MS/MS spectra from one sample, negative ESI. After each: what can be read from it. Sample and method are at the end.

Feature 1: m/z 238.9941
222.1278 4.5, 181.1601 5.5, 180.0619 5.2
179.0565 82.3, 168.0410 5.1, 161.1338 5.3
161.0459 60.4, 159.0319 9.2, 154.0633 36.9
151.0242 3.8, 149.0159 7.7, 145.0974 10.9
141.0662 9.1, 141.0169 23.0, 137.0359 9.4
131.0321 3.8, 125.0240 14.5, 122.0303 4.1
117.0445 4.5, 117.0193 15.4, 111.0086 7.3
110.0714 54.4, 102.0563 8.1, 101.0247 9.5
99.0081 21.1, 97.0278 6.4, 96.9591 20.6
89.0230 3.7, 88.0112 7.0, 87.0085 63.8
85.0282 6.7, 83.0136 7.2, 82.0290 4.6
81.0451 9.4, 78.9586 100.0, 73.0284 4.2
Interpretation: Unknown. The spectrum may be mixed. tR 0.6 min.

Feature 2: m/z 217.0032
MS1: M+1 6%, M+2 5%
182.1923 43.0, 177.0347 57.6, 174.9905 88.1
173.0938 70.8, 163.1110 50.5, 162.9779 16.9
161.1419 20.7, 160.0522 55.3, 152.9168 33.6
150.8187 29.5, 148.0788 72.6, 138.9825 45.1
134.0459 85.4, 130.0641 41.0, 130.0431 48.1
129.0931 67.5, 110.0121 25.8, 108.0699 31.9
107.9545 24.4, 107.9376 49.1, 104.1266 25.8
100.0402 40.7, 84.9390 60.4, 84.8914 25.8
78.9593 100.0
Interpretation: Precursor loses C2H2O to 174.9905. tR 0.7 min.

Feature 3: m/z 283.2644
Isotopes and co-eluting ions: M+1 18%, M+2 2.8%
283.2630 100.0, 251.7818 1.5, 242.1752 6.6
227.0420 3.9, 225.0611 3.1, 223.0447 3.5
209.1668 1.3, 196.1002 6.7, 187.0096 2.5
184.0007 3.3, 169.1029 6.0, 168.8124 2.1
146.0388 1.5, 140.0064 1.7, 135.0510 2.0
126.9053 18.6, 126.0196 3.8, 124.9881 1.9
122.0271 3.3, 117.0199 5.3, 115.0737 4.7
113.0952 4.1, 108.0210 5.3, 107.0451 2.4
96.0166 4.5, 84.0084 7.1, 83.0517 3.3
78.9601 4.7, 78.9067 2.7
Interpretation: No annotation. tR 0.7 min.

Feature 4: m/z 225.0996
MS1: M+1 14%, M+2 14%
211.1561 13.7, 211.1347 12.6, 192.9779 14.3
183.0567 14.2, 165.0531 18.5, 163.9973 12.0
163.1058 8.4, 159.0316 8.5, 155.0648 12.6
154.0614 54.9 (C6H8N3O2- loss of C3H5NO), 139.0231 9.4, 137.0535 10.6
137.0346 16.3 (C6H5N2O2- loss of C3H8N2O), 136.0028 11.8, 135.0217 21.8
134.0461 14.3, 132.0425 8.4 (C3H6N3O3- loss of C6H7N), 127.0522 28.7 (C5H7N2O2- loss of C4H6N2O)
126.9037 45.6, 121.0286 9.3 (C7H5O2- loss of C2H8N4O), 119.0522 10.6
118.0286 11.0, 114.0200 12.1 (C4H4NO3- loss of C5H9N3), 111.0764 28.2
110.0715 100.0 (C5H8N3- loss of C4H5NO3), 109.0618 13.9 (C2H9N2O3- loss of C7H4N2), 109.0409 10.6 (C5H5N2O- loss of C4H8N2O2)
100.9327 14.2, 99.0823 10.1 (C6H11O- loss of C3H2N4O2), 98.0242 9.2 (C4H4NO2- loss of C5H9N3O)
96.9681 13.5, 93.0457 14.9 (C5H5N2- loss of C4H8N2O3), 92.9981 8.9
92.0247 15.7 (C4H2N3- loss of C5H11NO3), 88.0414 25.1 (C3H6NO2- loss of C6H7N3O), 81.0449 27.0 (C4H5N2- loss of C5H8N2O3)
Interpretation: [M-H]- of C9H14N4O3; a weak lead is Carnosine, NCCC(=O)NC(Cc1cnc[nH]1)C(=O)O or something close to it. (p = 0.59). tR 0.6 min.
Chance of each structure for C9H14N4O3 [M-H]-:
  Carnosine, NCCC(=O)NC(Cc1cnc[nH]1)C(=O)O, p=21%
  CNCC(=O)NC(Cc1cnc[nH]1)C(=O)O, p=20%
  Alanylhistidine, CC(N)C(=O)NC(Cc1cnc[nH]1)C(=O)O, p=16%
  2-(ethylcarbamoylamino)-3-(1H-imidazol-5-yl)propanoic acid, CCNC(=O)NC(Cc1cnc[nH]1)C(=O)O, p=6%
  other, p=37%

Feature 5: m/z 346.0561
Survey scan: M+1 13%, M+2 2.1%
346.0566 34.5 (precursor), 324.2476 6.5, 313.1292 7.4
310.0440 14.3, 304.3082 7.2, 301.1420 6.8
290.1104 9.3, 287.1964 10.9, 287.0910 13.9
274.1552 13.5, 273.0465 7.3, 263.7319 7.9
244.0630 11.6, 242.0014 11.4, 241.1262 10.2
231.1220 9.3, 222.0877 9.6, 195.1185 11.0
192.9942 16.2, 177.0193 8.0, 162.9822 9.8
150.9786 43.3, 150.0252 7.7, 147.0721 12.8
139.0130 8.3, 135.0315 16.6, 134.0470 58.7
133.0404 7.2 (C7H5N2O-), 129.1030 8.9, 124.0737 8.4
112.0518 30.6, 111.0432 12.8, 107.0383 18.4
96.9691 35.4 (H2O4P-), 94.9911 7.5 (CH4O3P-), 78.9585 100.0 (O3P-)
Interpretation: Ion C10H13N5O7P-, likely [M-H]- of C10H14N5O7P; structure open. (p = 0.84). tR 0.6 min.
Chance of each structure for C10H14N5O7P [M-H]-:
  adenosine 5'-monophosphate, Nc1ncnc2c1ncn2C1OC(COP(=O)(O)O)C(O)C1O, p=28%
  2'-Adenylic acid, Nc1ncnc2c1ncn2C1OC(CO)C(O)C1OP(=O)(O)O, p=3%
  Alpha-adenosine monophosphate, Nc1ncnc2ncn(C3OC(COP(=O)(O)O)C(O)C3O)c12, p=3%
  other, p=66%

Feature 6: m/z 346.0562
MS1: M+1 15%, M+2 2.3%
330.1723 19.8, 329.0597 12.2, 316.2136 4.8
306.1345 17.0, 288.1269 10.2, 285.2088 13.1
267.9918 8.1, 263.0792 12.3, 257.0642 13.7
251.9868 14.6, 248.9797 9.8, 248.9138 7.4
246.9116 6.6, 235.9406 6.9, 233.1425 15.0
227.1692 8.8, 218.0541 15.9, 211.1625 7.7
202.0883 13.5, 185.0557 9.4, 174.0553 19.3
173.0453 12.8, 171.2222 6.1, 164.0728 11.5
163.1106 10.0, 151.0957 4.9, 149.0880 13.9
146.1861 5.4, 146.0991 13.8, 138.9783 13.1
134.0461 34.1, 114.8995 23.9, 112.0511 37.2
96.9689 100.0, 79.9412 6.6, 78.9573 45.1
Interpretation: Ion C10H13N5O7P-, likely [M-H]- of C10H14N5O7P; structure open. tR 0.7 min.

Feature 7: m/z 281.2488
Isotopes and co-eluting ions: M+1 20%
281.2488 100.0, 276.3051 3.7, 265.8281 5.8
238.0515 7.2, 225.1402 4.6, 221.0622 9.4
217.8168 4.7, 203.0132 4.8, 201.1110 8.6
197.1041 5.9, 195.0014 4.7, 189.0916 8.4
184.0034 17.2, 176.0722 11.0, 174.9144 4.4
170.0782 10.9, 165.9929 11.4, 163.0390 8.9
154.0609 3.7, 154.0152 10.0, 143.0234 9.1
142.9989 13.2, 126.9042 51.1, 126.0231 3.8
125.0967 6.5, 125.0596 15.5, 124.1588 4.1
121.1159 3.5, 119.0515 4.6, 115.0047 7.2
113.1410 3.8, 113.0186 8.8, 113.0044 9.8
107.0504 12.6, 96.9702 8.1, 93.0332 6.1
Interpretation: Unknown. tR 0.7 min.

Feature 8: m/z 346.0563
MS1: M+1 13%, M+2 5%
332.0138 9.1, 330.9876 9.7, 322.0938 5.9
302.1539 6.3, 301.8781 8.1, 298.0358 7.9 (C9H9N5O5P- loss of CH4O2)
289.2615 8.8, 286.1400 6.9, 284.0939 4.5
270.0699 6.7, 248.9112 7.6, 215.0337 6.9
213.9589 6.5, 211.0011 13.6, 203.0818 4.8
163.0499 4.7, 160.9999 8.8, 150.9791 7.7
150.0307 6.3 (C6H4N3O2- loss of C4H9N2O5P), 142.9986 6.2, 138.9805 6.1
137.0267 7.3, 136.8268 5.9, 135.0333 12.4
134.0952 6.3, 134.0468 100.0, 133.1022 11.5
133.0660 8.7, 125.0709 6.3, 125.0607 5.9
124.9899 6.0, 112.0516 13.6 (C4H6N3O-), 99.0115 12.4
96.9688 47.6 (H2O4P- dihydrogen phosphate), 82.0407 7.9 (C3H4N3-), 78.9581 45.1 (O3P- metaphosphate)
Interpretation: Likely adenosine 5'-monophosphate, Nc1ncnc2c1ncn2C1OC(COP(=O)(O)O)C(O)C1O (C10H14N5O7P, [M-H]-). Likely class: Purine nucleotides. (p = 0.74). tR 0.7 min.
Chance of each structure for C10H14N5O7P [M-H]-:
  adenosine 5'-monophosphate, Nc1ncnc2c1ncn2C1OC(COP(=O)(O)O)C(O)C1O, p=74%
  7-(5-O-phosphono-ribofuranosyl)-7H-purin-2-amine, N=c1nc2ncn(C3OC(COP(=O)(O)O)C(O)C3O)c2c[nH]1, p=4%
  9-(5-O-phosphono-ribofuranosyl)-9H-purin-2-amine, Nc1ncc2ncn(C3OC(COP(=O)(O)O)C(O)C3O)c2n1, p=4%
  Alpha-adenosine monophosphate, Nc1ncnc2ncn(C3OC(COP(=O)(O)O)C(O)C3O)c12, p=4%
  2'-Adenylic acid, Nc1ncnc2c1ncn2C1OC(CO)C(O)C1OP(=O)(O)O, p=3%
  other, p=11%

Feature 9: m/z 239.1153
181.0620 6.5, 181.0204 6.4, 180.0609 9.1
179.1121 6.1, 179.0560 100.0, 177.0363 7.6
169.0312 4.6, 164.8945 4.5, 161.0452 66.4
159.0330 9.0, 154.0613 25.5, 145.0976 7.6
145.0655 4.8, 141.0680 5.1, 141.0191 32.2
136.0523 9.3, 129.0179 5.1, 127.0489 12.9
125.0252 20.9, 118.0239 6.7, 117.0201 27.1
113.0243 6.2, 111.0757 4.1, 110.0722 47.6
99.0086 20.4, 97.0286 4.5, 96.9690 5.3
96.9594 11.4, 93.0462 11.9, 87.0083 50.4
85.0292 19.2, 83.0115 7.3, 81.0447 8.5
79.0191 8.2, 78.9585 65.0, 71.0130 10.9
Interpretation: Precursor loses C5H7NO3 to 110.0722. The spectrum may be mixed. tR 0.7 min.

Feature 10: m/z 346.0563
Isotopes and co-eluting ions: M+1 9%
295.7039 7.8, 287.2088 10.6, 286.2727 12.0
286.0790 11.4, 273.0810 13.0, 273.0489 14.2
271.0848 15.7, 269.1216 11.5, 260.9235 11.1
257.0898 11.1, 251.7423 6.5, 230.0278 27.2
229.9828 9.7, 227.0103 22.6, 225.0627 18.5 (C8H9N4O4- loss of C2H4NO3P)
221.0880 7.8, 214.7549 8.4, 204.0533 12.3
201.9675 15.3, 201.0679 11.2, 195.8532 8.6
177.0948 13.4, 177.0575 17.6, 165.0371 14.2
163.0028 14.2, 162.0564 17.3, 160.8326 6.3
154.0106 14.1, 150.9781 16.8, 134.0471 55.8
127.0396 13.0 (C6H7O3-), 120.9065 10.5, 97.0280 13.3
96.9694 100.0 (H2O4P-), 79.9897 9.5, 78.9585 48.1 (O3P-)
Interpretation: [M-H]- of C10H14N5O7P; a weak lead is adenosine 5'-monophosphate, Nc1ncnc2c1ncn2C1OC(COP(=O)(O)O)C(O)C1O or something close to it. (p = 0.58). tR 0.7 min.
Chance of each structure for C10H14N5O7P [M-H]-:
  adenosine 5'-monophosphate, Nc1ncnc2c1ncn2C1OC(COP(=O)(O)O)C(O)C1O, p=28%
  7-(5-O-phosphono-ribofuranosyl)-7H-purin-2-amine, N=c1nc2ncn(C3OC(COP(=O)(O)O)C(O)C3O)c2c[nH]1, p=6%
  N=c1ncn(C2OC(COP(=O)(O)O)C(O)C2O)c2nc[nH]c12, p=6%
  other, p=60%

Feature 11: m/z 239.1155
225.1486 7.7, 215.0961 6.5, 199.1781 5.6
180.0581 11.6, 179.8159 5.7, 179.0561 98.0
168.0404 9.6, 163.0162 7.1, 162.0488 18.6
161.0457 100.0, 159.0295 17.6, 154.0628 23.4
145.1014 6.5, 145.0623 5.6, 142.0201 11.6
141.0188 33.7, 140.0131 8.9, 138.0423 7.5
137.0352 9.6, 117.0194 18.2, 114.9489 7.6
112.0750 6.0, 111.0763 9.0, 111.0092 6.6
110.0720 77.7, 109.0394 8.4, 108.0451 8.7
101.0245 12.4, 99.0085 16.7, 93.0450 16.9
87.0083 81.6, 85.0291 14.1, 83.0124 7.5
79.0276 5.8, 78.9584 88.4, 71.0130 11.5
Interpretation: Precursor loses C5H7NO3 to 110.0720. The spectrum may be mixed. tR 0.7 min.

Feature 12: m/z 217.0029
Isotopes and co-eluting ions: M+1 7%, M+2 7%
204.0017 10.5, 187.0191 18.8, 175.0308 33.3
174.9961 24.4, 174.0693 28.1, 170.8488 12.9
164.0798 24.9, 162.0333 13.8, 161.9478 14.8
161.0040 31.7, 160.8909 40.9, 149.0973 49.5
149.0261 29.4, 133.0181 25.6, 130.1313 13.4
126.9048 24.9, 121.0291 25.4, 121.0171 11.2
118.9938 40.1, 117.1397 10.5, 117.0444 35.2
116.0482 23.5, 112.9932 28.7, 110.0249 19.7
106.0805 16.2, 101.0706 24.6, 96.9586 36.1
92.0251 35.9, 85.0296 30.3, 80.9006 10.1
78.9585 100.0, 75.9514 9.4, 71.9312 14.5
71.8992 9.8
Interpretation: Unknown. tR 0.7 min.

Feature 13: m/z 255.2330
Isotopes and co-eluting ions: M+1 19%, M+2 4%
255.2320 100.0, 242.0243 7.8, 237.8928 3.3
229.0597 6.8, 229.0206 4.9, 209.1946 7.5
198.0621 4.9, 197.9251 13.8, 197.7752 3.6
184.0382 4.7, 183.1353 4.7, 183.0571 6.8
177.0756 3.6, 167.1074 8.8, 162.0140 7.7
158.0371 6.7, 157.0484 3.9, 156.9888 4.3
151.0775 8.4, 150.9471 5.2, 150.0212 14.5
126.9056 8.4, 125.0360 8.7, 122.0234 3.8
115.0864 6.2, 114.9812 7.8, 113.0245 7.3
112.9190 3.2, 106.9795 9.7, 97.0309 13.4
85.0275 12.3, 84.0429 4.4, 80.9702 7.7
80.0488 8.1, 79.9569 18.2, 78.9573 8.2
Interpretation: No annotation. tR 0.7 min.

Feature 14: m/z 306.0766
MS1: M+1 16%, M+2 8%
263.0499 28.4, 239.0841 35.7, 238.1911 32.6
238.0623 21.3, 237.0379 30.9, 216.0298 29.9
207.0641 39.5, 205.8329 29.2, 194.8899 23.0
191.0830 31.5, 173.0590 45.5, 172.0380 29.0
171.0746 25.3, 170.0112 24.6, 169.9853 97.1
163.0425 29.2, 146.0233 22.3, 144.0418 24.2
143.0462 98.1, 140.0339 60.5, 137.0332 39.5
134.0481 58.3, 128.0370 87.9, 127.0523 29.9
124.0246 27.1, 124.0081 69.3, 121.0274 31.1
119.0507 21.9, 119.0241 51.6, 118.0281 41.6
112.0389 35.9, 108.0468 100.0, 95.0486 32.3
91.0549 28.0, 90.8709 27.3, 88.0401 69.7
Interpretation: No annotation. tR 0.7 min.

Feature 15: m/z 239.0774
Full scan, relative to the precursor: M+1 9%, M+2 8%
181.1592 6.4, 180.0593 13.4, 179.0555 84.9 (C6H11O6- loss of C2H4O2)
161.0457 82.0 (C6H9O5- loss of C2H6O3), 155.1443 5.4, 155.0601 6.6
154.0604 17.8, 145.0625 4.4, 142.0212 5.6
141.0184 14.4 (C6H5O4- loss of C2H10O4), 140.0087 8.0, 137.0363 10.2
136.0527 7.4, 134.0225 4.8, 129.0202 10.3 (C5H5O4- loss of C3H10O4)
125.0247 11.7 (C6H5O3- loss of C2H10O5), 117.0186 18.2 (C4H5O4- loss of C4H10O4), 113.0238 9.1 (C5H5O3- loss of C3H10O5)
111.0729 4.7, 111.0086 5.2 (C5H3O3- loss of C3H12O5), 110.0717 56.8
109.0408 5.0, 101.0720 4.6, 99.0079 23.0 (C4H3O3- loss of C4H12O5)
97.0287 6.1 (C5H5O2- loss of C3H10O6), 96.9620 21.5, 93.0455 12.3
89.0227 8.8, 87.0084 43.5 (C3H3O3- loss of C5H12O5), 85.0288 13.8 (C4H5O2- loss of C4H10O6)
83.0139 12.5 (C4H3O2- loss of C4H12O6), 81.0452 7.3, 78.9584 100.0
75.0108 6.1, 73.0283 11.7 (C3H5O2- loss of C5H10O6), 71.0134 6.7 (C3H3O2- loss of C5H12O6)
Interpretation: Ion formula C8H15O8-; adduct and structure open. Likely class: Organooxygen compounds. (p = 0.99). tR 0.7 min.

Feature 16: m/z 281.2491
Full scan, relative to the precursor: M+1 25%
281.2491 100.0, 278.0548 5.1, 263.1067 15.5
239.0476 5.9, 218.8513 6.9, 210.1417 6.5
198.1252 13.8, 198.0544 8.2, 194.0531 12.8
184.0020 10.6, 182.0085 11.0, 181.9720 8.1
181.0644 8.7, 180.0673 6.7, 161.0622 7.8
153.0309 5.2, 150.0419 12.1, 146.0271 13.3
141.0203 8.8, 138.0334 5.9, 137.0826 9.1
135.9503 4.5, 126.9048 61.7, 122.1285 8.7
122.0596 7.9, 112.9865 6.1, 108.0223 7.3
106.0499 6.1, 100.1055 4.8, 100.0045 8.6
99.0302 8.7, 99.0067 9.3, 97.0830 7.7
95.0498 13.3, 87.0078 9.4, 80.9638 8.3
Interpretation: Unknown. tR 0.7 min.

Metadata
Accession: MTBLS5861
